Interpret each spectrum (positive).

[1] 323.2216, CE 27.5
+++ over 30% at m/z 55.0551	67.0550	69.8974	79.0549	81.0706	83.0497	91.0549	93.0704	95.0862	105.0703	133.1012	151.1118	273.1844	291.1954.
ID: A weak lead: FA 18:4;O2 methyl ester, C19H30O4, [M+H]+. Confidence 0.51.
Peak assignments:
- 55.0551 C4H7+
- 67.0550 C5H7+
- 79.0549 C6H7+
- 81.0706 C6H9+
- 83.0497 C5H7O+
- 91.0549 C7H7+
- 93.0704 C7H9+
- 95.0862 C7H11+
- 105.0703 C8H9+
- 133.1012 C10H13+
- 151.1118 C10H15O+
- 291.1954 C18H27O3+ loss of CH4O

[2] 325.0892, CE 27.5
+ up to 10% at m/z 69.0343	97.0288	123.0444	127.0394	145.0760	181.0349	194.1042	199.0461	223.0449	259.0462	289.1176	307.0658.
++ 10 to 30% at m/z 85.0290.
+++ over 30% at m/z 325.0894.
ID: By mass alone: 145.0760 C9H9N2+, 127.0394 C6H7O3+, 123.0444 C7H7O2+, 97.0288 C5H5O2+, 85.0290 C4H5O2+. No formula scored well. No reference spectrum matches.

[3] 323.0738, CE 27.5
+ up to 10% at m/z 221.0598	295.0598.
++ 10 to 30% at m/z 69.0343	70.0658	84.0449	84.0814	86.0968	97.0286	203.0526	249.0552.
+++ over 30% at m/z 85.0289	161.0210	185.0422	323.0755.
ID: Mass differences fit C6H10O5 to 161.0210. By mass alone: 97.0286 C5H5O2+, 86.0968 C5H12N+, 85.0289 C4H5O2+, 84.0814 C5H10N+, 84.0449 C4H6NO+. No formula scored well. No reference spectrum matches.

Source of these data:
Organism listed for the study: Taraxacum mongolicum
Mass spectrometer: Q Exactive
Title: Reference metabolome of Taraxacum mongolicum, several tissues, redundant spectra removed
